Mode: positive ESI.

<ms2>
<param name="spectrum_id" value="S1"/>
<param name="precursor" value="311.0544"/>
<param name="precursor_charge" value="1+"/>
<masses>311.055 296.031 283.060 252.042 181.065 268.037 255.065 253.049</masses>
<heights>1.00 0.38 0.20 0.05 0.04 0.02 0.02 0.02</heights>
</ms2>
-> Likely formula C17H10O6 ([M+H]+, ion C17H11O6+). RT 4.8 min.

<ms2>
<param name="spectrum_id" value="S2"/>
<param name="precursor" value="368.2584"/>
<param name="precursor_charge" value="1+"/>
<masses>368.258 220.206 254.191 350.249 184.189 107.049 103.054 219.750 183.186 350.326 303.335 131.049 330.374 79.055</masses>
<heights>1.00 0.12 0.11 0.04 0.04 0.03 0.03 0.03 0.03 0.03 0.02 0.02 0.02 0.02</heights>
<annotation>"precursor" "C15H26N+" "C18H24N+" "C24H32NO+" "" "C7H7O+" "C8H7+" "" "" "" "" "C9H7O+" "" "C6H7+"</annotation>
</ms2>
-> Best ion formula, uncertain: C24H34NO2+. RT 4.3 min.

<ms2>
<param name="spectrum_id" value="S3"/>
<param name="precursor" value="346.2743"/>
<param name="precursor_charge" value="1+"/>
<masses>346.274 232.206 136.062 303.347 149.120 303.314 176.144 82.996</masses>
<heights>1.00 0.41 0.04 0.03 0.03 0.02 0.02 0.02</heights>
<annotation>"precursor" "C16H26N+" "" "" "" "" "C12H18N+" ""</annotation>
</ms2>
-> Best ion formula, uncertain: C22H36NO2+. RT 4.0 min.

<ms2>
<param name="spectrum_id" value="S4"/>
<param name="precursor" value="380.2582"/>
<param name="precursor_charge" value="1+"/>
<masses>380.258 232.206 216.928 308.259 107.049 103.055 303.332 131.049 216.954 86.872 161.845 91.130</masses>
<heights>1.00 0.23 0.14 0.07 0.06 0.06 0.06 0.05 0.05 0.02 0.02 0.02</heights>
<annotation>"precursor" "C16H26N+" "" "" "C7H7O+" "C8H7+" "" "C9H7O+" "" "" "" ""</annotation>
</ms2>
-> Best ion formula, uncertain: C25H34NO2+. RT 4.5 min.
Chance of each structure for C25H33NO2 [M+H]+: CCN(CC)CCCCCCOc1ccc(C(=O)C=Cc2ccccc2)cc1: 0.14 | none of these: 0.86

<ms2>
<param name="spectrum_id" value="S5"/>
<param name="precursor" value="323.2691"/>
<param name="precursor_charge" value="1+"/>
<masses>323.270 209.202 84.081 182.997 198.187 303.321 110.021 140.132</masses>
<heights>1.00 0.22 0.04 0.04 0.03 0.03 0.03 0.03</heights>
<annotation>"precursor" "C13H25N2+" "C5H10N+" "" "" "" "" ""</annotation>
</ms2>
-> Best ion formula, uncertain: C19H35N2O2+. RT 3.9 min.

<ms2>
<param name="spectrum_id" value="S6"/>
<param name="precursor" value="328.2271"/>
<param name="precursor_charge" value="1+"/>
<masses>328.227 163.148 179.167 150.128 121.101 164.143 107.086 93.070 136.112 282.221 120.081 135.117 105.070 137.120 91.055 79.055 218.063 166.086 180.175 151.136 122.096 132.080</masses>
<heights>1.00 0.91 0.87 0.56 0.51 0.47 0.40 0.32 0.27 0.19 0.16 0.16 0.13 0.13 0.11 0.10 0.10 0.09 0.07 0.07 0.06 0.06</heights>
<annotation>"precursor" "C12H19+" "" "C10H16N+" "C9H13+" "C11H18N+" "C8H11+" "C7H9+" "C9H14N+" "" "C8H10N+" "C10H15+" "C8H9+" "" "C7H7+" "C6H7+" "" "C9H12NO2+" "C12H22N+" "" "C8H12N+" "C9H10N+"</annotation>
</ms2>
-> Likely formula C21H29NO2 ([M+H]+, ion C21H30NO2+). Class: Carboxylic acids and derivatives. RT 5.1 min.

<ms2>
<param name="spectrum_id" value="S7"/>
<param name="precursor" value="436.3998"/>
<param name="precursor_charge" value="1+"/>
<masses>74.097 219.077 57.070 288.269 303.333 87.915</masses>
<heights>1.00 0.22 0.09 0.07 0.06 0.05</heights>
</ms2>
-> Fragments with one fitting formula: 74.097 C4H12N+, 57.070 C4H9+. RT 5.2 min.

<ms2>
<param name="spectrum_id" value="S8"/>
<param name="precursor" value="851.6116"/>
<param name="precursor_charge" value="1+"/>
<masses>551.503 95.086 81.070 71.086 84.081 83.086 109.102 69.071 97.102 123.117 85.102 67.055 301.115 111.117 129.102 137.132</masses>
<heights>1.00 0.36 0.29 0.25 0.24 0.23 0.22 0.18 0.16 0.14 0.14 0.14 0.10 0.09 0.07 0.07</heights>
<annotation>"C35H67O4+" "C7H11+" "C6H9+" "C5H11+" "C5H10N+" "C6H11+" "C8H13+" "C5H9+" "C7H13+" "C9H15+" "C6H13+" "C5H7+" "" "C8H15+" "C6H13N2O+" "C10H17+"</annotation>
</ms2>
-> [M+H]+ of C44H87N2O11P; a weak lead is CCCCCCCCCCCCCCCCC(=O)OCC(COP(=O)(O)OCC(O)COC(=O)C(N)CCCCN)OC(=O)CCCCCCCCCCCCCC or something close to it. Class: Glycerophospholipids. RT 5.1 min.
Chance of each structure for C44H87N2O11P [M+H]+: CCC(C)CCCCCCCCCCCCC(=O)OCC(COP(=O)(O)OCC(O)COC(=O)C(N)CCCCN)OC(=O)CCCCCCCCCCC(C)CC: 0.29 | CCCCCCCCCCCCCCCC(=O)OCC(COP(=O)(O)OCC(O)COC(=O)C(N)CCCCN)OC(=O)CCCCCCCCCCCCCCC: 0.17 | CCCCCCCCCCCCCCCCC(=O)OCC(COP(=O)(O)OCC(O)COC(=O)C(N)CCCCN)OC(=O)CCCCCCCCCCCCCC: 0.13 | none of these: 0.41

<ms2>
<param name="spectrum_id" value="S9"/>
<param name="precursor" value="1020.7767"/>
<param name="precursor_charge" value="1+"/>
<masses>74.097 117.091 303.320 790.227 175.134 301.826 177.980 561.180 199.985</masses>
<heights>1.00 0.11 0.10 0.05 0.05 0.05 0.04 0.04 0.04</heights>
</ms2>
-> Fragments with one fitting formula: 117.091 C6H13O2+, 74.097 C4H12N+. RT 5.2 min.

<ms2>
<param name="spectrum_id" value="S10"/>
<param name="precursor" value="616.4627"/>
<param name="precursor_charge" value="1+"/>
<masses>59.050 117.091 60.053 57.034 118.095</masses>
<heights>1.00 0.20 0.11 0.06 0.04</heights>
<annotation>"C3H7O+" "C6H13O2+" "" "C3H5O+" ""</annotation>
</ms2>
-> Likely PPG (10), CC(O)COC(C)COC(C)COC(C)COC(C)COC(C)COC(C)COC(C)COC(C)COC(C)CO (C30H62O11, [M+NH4]+). Class: Organooxygen compounds. RT 4.1 min.
Chance of each structure for C30H62O11 [M+NH4]+: PPG (10), CC(O)COC(C)COC(C)COC(C)COC(C)COC(C)COC(C)COC(C)COC(C)COC(C)CO: 0.80 | CC(O)COC(C)COC(C)COC(C)COC(C)COCC(C)OCC(C)OCC(C)OCC(C)OCC(C)O: 0.06 | none of these: 0.14

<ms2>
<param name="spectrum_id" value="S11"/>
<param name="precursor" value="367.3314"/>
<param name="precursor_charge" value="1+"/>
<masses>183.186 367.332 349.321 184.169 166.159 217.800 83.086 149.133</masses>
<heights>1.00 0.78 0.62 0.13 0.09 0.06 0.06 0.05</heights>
<annotation>"C11H23N2+" "precursor" "" "C11H22NO+" "C11H20N+" "" "C6H11+" "C11H17+"</annotation>
</ms2>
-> Likely 1,13-diazacyclotetracosane-2,14-dione, O=C1CCCCCCCCCCNC(=O)CCCCCCCCCCN1 (C22H42N2O2, [M+H]+). RT 4.4 min.
Chance of each structure for C22H42N2O2 [M+H]+: 1,13-diazacyclotetracosane-2,14-dione, O=C1CCCCCCCCCCNC(=O)CCCCCCCCCCN1: 0.76 | none of these: 0.24

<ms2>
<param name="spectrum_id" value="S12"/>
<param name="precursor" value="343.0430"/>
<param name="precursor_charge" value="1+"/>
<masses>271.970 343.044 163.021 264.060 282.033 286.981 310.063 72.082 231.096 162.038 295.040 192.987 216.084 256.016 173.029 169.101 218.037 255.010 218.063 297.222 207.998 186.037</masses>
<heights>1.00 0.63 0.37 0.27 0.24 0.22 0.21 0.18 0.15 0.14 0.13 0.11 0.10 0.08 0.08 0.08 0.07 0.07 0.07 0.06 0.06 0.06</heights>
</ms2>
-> Precursor loses CH4S to 295.040, C4H8 to 286.981. RT 4.1 min.

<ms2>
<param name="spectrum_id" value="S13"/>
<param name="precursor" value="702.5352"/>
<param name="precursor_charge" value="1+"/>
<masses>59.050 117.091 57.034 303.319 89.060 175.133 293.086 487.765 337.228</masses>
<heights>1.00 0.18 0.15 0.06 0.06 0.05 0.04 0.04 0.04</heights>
<annotation>"C3H7O+" "C6H13O2+" "C3H5O+" "" "C4H9O2+" "C9H19O3+" "" "" ""</annotation>
</ms2>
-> Best ion formula, uncertain: C35H76NO12+. Class: Organooxygen compounds. RT 4.5 min.

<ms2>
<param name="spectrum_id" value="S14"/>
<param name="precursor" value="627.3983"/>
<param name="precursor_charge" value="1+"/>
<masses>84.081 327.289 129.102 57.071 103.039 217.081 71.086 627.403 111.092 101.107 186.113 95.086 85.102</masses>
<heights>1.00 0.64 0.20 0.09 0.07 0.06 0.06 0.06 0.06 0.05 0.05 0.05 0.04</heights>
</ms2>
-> Candidate ion formulas, none certain: C29H60N2O10P+ (score 0.76, explains 88%). Top candidate: [M+H]+ of C29H59N2O10P. Assuming C29H60N2O10P+: fragment formulas: 327.289 C20H39O3+, 186.113 C9H16NO3+, 129.102 C6H13N2O+, 111.092 C6H11N2+, 103.039 C4H7O3+, 101.107 C5H13N2+, 95.086 C7H11+, 85.102 C6H13+, 84.081 C5H10N+, 71.086 C5H11+, 57.071 C4H9+. RT 5.2 min.

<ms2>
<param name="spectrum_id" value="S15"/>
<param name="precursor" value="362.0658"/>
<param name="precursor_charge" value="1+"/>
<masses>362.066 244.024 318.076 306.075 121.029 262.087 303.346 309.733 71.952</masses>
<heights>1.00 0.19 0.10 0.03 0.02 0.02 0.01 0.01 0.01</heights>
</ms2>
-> Candidate ion formulas, none certain: C20H12NO6+ (score 0.77, explains 67%). Top candidate: [M+H]+ of C20H11NO6. Assuming C20H12NO6+: assigned ions: 318.076 C19H12NO4+, 262.087 C17H12NO2+, 121.029 C7H5O2+. Precursor loses CO2 to 318.076. RT 4.0 min.

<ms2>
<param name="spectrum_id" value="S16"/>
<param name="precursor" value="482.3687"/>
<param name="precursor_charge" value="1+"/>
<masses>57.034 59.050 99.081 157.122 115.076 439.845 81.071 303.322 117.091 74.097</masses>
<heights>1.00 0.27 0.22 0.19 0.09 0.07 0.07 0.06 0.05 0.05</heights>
<annotation>"C3H5O+" "C3H7O+" "C6H11O+" "C9H17O2+" "C6H11O2+" "" "C6H9+" "" "C6H13O2+" ""</annotation>
</ms2>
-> Likely formula C24H48O8 ([M+NH4]+, ion C24H52NO8+). Class: Organooxygen compounds. RT 4.6 min.
Chance of each structure for C24H48O8 [M+NH4]+: C=CCOCC(C)OCC(C)OCC(C)OCC(C)OCC(C)OCC(C)OCC(C)O (in silico): 0.22 | none of these: 0.78

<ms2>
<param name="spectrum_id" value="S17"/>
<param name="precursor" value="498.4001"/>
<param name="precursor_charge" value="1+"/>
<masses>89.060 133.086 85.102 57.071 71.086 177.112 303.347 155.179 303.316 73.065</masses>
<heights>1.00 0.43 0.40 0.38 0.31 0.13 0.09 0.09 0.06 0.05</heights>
<annotation>"C4H9O2+" "C6H13O3+" "C6H13+" "C4H9+" "C5H11+" "C8H17O4+" "" "C11H23+" "" "C4H9O+"</annotation>
</ms2>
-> [M+NH4]+ of C25H52O8; a weak lead is CCCCCCCCCCCOCCOCCOCCOCCOCCOCCOCCO or something close to it. Class: Organooxygen compounds. RT 5.1 min.
Chance of each structure for C25H52O8 [M+NH4]+: CCCCCCCCCCOCC(C)OCCOCCOCCOCCOCCOCCO: 0.30 | CCCCCCCCCCCOCCOCCOCCOCCOCCOCCOCCO: 0.12 | none of these: 0.58

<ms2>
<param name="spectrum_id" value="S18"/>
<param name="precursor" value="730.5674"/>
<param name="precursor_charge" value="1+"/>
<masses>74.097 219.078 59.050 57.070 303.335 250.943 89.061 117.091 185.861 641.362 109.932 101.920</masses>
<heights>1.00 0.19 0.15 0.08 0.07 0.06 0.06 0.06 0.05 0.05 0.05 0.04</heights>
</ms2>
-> Fragments with one fitting formula: 117.091 C6H13O2+, 74.097 C4H12N+, 59.050 C3H7O+, 57.070 C4H9+. RT 5.0 min.

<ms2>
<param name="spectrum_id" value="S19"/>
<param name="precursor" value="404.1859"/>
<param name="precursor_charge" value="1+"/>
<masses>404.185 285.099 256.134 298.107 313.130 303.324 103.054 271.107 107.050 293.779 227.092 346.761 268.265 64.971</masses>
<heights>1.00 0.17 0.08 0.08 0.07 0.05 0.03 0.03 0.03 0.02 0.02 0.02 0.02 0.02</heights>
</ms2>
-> Fragments with one fitting formula: 107.050 C7H7O+, 103.054 C8H7+. RT 4.8 min.

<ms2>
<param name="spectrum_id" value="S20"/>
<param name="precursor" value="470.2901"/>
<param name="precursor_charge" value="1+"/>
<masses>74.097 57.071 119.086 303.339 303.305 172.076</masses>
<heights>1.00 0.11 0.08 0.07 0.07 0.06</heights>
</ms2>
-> Candidate ion formulas, none certain: C28H40NO5+ (score 0.72, explains 64%). Top candidate: [M+H]+ of C28H39NO5. Assuming C28H40NO5+: assigned ions: 172.076 C11H10NO+, 119.086 C9H11+, 74.097 C4H12N+, 57.071 C4H9+. RT 5.1 min.

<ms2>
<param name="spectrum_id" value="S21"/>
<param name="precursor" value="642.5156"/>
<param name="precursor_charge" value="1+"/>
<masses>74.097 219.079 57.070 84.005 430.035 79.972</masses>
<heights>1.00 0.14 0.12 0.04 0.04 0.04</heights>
<annotation>"" "" "C4H9+" "" "" ""</annotation>
</ms2>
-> Composition C33H72NO10+; not identified further. Class: Organooxygen compounds. A better scan would help confirm this. RT 5.1 min.

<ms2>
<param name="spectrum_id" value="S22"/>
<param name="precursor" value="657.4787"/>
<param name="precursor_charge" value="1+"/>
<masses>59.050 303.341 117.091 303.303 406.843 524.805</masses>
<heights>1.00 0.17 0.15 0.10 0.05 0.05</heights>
<annotation>"C3H7O+" "" "C6H13O2+" "" "" ""</annotation>
</ms2>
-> Likely PPG (11), CC(O)COC(C)COC(C)COC(C)COC(C)COC(C)COC(C)COC(C)COC(C)COC(C)COC(C)CO (C33H68O12, [M+H]+). Class: Organooxygen compounds. A better scan would help confirm this. RT 4.3 min.
Chance of each structure for C33H68O12 [M+H]+: PPG (11), CC(O)COC(C)COC(C)COC(C)COC(C)COC(C)COC(C)COC(C)COC(C)COC(C)COC(C)CO: 0.90 | none of these: 0.10

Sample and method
Source given for the study: Staphylococcus
Mass spectrometer: Q Exactive HF
Preparation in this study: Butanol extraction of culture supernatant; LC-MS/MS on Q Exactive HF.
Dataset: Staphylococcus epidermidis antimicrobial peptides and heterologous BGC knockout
